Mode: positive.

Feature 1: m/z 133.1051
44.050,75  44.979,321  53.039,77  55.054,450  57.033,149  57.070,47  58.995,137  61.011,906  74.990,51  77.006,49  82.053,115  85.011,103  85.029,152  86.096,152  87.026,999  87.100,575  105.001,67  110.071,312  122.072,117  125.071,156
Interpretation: Composition C6H14NO2+; not identified further. What was isolated is the M+1 isotope of that ion. The spectrum may be mixed. It comes off at 749 s. Collision energy 50.

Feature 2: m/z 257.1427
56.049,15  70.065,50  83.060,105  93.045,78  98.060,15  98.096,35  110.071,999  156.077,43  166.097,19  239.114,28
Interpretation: Ranked ion formulas (unconfirmed): C11H21N4OS+ 0.83. If right, neutral C11H20N4OS, [M+H]+. Under C11H21N4OS+: fragments: 110.071 C5H8N3+, 93.045 C5H5N2+, 83.060 C4H7N2+, 70.065 C4H8N+. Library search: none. The spectrum may be mixed. It comes off at 749 s. Collision energy 50.

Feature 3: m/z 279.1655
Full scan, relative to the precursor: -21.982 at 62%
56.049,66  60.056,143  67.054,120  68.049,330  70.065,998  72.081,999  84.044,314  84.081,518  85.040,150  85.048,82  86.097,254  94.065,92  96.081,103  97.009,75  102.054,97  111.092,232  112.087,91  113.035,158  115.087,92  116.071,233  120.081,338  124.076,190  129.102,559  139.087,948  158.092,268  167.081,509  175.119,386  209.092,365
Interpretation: By mass alone: 158.092 C6H12N3O2+, 129.102 C6H13N2O+, 120.081 C8H10N+, 116.071 C5H10NO2+, 112.087 C5H10N3+, 111.092 C6H11N2+, 96.081 C6H10N+, 94.065 C6H8N+, 86.097 C5H12N+, 84.081 C5H10N+, 84.044 C4H6NO+, 72.081 C4H10N+, 70.065 C4H8N+, 68.049 C4H6N+, 67.054 C5H7+, 56.049 C3H6N+. Possible markers: 120.081 (phenylalanine immonium), 86.097 (leucine or isoleucine immonium), 84.081 (lysine or pipecolate immonium). No formula scored well. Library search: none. It comes off at 749 s. Collision energy 50.

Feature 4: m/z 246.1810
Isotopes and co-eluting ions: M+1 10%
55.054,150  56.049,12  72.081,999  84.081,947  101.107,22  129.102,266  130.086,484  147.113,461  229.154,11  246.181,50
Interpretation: Tentatively Valyllysine, CC(C)C(N)C(=O)NC(CCCCN)C(=O)O or a related isomer (C11H23N3O3, [M+H]+). It comes off at 749 s. Collision energy 50.
Possible structures for C11H23N3O3 [M+H]+ (probability): Valyllysine, CC(C)C(N)C(=O)NC(CCCCN)C(=O)O: 62% | none of these: 38%
Peaks: m/z 55.054 C4H7+ (C7H17N3O3 lost) | m/z 72.081 C4H10N+ (C7H14N2O3 lost) | m/z 84.081 C5H10N+ (C6H14N2O3 lost) | m/z 129.102 C6H13N2O+ (C5H11NO2 lost) | m/z 130.086 C6H12NO2+ (C5H12N2O lost) | m/z 147.113 C6H15N2O2+ (C5H9NO lost) | m/z 246.181 C11H24N3O3+ (precursor)

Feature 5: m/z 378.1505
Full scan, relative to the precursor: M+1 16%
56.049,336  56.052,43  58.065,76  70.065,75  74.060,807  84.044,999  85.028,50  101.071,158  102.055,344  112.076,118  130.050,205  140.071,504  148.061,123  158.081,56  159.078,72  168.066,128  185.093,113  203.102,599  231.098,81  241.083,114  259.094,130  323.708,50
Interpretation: Tentatively Thr-Glu-Glu, CC(O)C(N)C(=O)NC(CCC(=O)O)C(=O)NC(CCC(=O)O)C(=O)O or a related isomer (C14H23N3O9, [M+H]+). It comes off at 750 s. Collision energy 50.
Possible structures for C14H23N3O9 [M+H]+ (probability): Thr-Glu-Glu, CC(O)C(N)C(=O)NC(CCC(=O)O)C(=O)NC(CCC(=O)O)C(=O)O: 52% | none of these: 48%
Peaks: m/z 56.049 C3H6N+ | m/z 58.065 C3H8N+ | m/z 70.065 C4H8N+ | m/z 74.060 C3H8NO+ | m/z 84.044 C4H6NO+ | m/z 85.028 C4H5O2+ | m/z 101.071 C4H9N2O+ | m/z 102.055 C4H8NO2+ | m/z 112.076 C6H10NO+ | m/z 130.050 C5H8NO3+ | m/z 140.071 C7H10NO2+ | m/z 148.061 C5H10NO4+ | m/z 158.081 C7H12NO3+ | m/z 168.066 C8H10NO3+ | m/z 203.102 C8H15N2O4+ (C6H9NO5 lost) | m/z 231.098 C9H15N2O5+ (C5H9NO4 lost)

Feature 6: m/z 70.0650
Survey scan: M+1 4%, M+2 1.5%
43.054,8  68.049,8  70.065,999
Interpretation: Composition C4H8N+; not identified further. May be an in-source fragment. It comes off at 750 s. Collision energy 50.
Peaks: m/z 43.054 C3H7+ (HCN lost) | m/z 70.065 C4H8N+ (precursor)

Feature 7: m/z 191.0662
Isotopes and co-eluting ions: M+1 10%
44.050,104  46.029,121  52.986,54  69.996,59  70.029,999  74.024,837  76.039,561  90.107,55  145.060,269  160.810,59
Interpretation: [M+H]+ of C6H10N2O5; best candidate, uncertain: H-ASP(GLY-OH)-OH, NC(CC(=O)NCC(=O)O)C(=O)O. Class: Carboxylic acids and derivatives. It comes off at 750 s. Collision energy 50.
Possible structures for C6H10N2O5 [M+H]+ (probability): H-ASP(GLY-OH)-OH, NC(CC(=O)NCC(=O)O)C(=O)O: 58% | NC(CC(=O)O)C(=O)NCC(=O)O: 8% | none of these: 34%
Peaks: m/z 44.050 C2H6N+ (C4H5NO5 lost) | m/z 46.029 CH4NO+ (C5H7NO4 lost) | m/z 70.029 C3H4NO+ (C3H7NO4 lost) | m/z 74.024 C2H4NO2+ (C4H7NO3 lost) | m/z 76.039 C2H6NO2+ (C4H5NO3 lost) | m/z 145.060 C5H9N2O3+ (CH2O2 lost)

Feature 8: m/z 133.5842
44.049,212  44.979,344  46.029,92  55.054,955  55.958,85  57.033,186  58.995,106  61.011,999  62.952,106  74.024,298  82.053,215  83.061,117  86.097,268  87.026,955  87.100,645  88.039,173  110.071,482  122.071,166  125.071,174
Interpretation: No formula scored well. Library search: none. The spectrum may be mixed. It comes off at 751 s. Collision energy 50.

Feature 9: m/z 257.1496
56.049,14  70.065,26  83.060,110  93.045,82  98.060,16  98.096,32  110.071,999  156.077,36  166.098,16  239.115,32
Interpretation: Tentative composition C12H21N2O4+. A better scan would help confirm this. The spectrum may be mixed. It comes off at 751 s. Collision energy 50.

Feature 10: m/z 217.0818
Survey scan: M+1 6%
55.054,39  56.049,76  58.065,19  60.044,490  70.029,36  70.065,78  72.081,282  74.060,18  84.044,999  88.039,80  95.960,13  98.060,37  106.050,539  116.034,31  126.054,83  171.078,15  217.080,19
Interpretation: Tentatively O=C1CCC(C(=O)NC(CO)C(=O)O)N1 or a related isomer (C8H12N2O5, [M+H]+). Class: Carboxylic acids and derivatives. It comes off at 751 s. Collision energy 50.
Possible structures (probability): O=C1CCC(C(=O)NC(CO)C(=O)O)N1 as [M+H]+: 46% | H-glu-ser-oh, NC(CCC(=O)O)C(=O)NC(CO)C(=O)O as [M+H-H2O]+: 9% | none of these: 45%
Peaks: m/z 56.049 C3H6N+ (C5H7NO5 lost) | m/z 60.044 C2H6NO+ (C6H7NO4 lost) | m/z 70.065 C4H8N+ (C4H5NO5 lost) | m/z 72.081 C4H10N+ (C4H3NO5 lost) | m/z 84.044 C4H6NO+ (C4H7NO4 lost) | m/z 88.039 C3H6NO2+ (C5H7NO3 lost) | m/z 106.050 C3H8NO3+ (C5H5NO2 lost) | m/z 126.054 C6H8NO2+ (C2H5NO3 lost) | m/z 217.080 C8H13N2O5+ (precursor)

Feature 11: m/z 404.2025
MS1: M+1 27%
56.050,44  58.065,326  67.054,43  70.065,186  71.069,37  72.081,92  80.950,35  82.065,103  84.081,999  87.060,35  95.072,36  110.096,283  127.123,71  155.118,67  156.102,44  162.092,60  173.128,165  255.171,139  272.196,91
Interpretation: Ranked ion formulas (unconfirmed): C17H30N3O8+ 0.82. If right, neutral C17H29N3O8, [M+H]+. Under C17H30N3O8+: assigned ions: 272.196 C13H26N3O3+, 255.171 C13H23N2O3+, 173.128 C8H17N2O2+, 162.092 C10H12NO+, 156.102 C8H14NO2+, 155.118 C8H15N2O+, 127.123 C7H15N2+, 110.096 C7H12N+, 84.081 C5H10N+, 82.065 C5H8N+, 72.081 C4H10N+, 70.065 C4H8N+, 67.054 C5H7+, 58.065 C3H8N+, 56.050 C3H6N+. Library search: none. It comes off at 752 s. Collision energy 50.

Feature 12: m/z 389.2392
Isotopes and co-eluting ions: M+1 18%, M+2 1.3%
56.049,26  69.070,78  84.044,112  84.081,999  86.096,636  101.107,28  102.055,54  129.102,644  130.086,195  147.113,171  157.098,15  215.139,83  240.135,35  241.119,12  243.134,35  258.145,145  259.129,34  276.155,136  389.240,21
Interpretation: Tentatively Lys-Ile-Glu, CCC(C)C(NC(=O)C(N)CCCCN)C(=O)NC(CCC(=O)O)C(=O)O or a related isomer (C17H32N4O6, [M+H]+). Class: Polypeptides. It comes off at 753 s. Collision energy 50.
Possible structures for C17H32N4O6 [M+H]+ (probability): Lys-Ile-Glu, CCC(C)C(NC(=O)C(N)CCCCN)C(=O)NC(CCC(=O)O)C(=O)O: 30% | Lys-Leu-Glu, CC(C)CC(NC(=O)C(N)CCCCN)C(=O)NC(CCC(=O)O)C(=O)O: 11% | none of these: 59%
Peaks: m/z 69.070 C5H9+ | m/z 84.044 C4H6NO+ | m/z 84.081 C5H10N+ | m/z 86.096 C5H12N+ | m/z 102.055 C4H8NO2+ | m/z 129.102 C6H13N2O+ | m/z 130.086 C6H12NO2+ | m/z 147.113 C6H15N2O2+ | m/z 215.139 C10H19N2O3+ (C7H14N2O3 lost) | m/z 258.145 C11H20N3O4+ (C6H13NO2 lost) | m/z 276.155 C11H22N3O5+ (C6H11NO lost) | m/z 389.240 C17H33N4O6+ (precursor)

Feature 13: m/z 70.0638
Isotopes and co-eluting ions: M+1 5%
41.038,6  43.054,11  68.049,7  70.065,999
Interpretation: Tentative composition C4H8N+. It comes off at 753 s. Collision energy 50.
Peaks: m/z 41.038 C3H5+ (CH3N lost) | m/z 43.054 C3H7+ (HCN lost) | m/z 70.065 C4H8N+ (precursor)

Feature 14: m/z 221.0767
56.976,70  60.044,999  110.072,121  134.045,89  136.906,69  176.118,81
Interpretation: Tentative composition C7H13N2O6+. It comes off at 753 s. Collision energy 50.
Possible structures for C7H12N2O6 [M+H]+ (probability): H-ser-asp-oh, NC(CO)C(=O)NC(CC(=O)O)C(=O)O: 11% | none of these: 89%
Peaks: m/z 60.044 C2H6NO+ (C5H7NO5 lost) | m/z 134.045 C4H8NO4+ (C3H5NO2 lost)

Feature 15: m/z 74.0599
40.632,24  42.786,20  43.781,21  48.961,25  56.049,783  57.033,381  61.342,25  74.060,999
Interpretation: C3H8NO+; most likely C3H7NO as [M+H]+. No structure assigned. It comes off at 754 s. Collision energy 50.
Possible structures for C3H7NO [M+H]+ (probability): 2-aminoprop-2-en-1-ol, C=C(N)CO: 28% | Propanamide, CCC(N)=O: 14% | Aminoacetone, CC(=O)CN: 10% | N-Methylacetamide, CNC(C)=O: 8% | none of these: 40%
Peaks: m/z 56.049 C3H6N+ (H2O lost) | m/z 57.033 C3H5O+ (NH3 lost) | m/z 74.060 C3H8NO+ (precursor)

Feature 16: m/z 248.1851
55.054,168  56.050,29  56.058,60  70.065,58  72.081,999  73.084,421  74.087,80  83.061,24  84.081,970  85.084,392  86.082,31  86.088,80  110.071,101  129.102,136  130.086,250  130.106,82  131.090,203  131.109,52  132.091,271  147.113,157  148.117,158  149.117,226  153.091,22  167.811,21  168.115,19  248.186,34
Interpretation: By mass alone: 149.117 C7H17O3+, 130.086 C6H12NO2+, 110.071 C5H8N3+, 84.081 C5H10N+, 72.081 C4H10N+, 70.065 C4H8N+, 55.054 C4H7+. Possible markers: 84.081 (lysine or pipecolate immonium). No formula scored well. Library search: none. The spectrum may be mixed. It comes off at 754 s. Collision energy 50.

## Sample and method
Species: Escherichia coli
Instrument: Thermo Orbitrap Exploris 240
Sample: material: culture supernatant; time: 0 h; dose: 4x MIC; strain: clinical isolate
Data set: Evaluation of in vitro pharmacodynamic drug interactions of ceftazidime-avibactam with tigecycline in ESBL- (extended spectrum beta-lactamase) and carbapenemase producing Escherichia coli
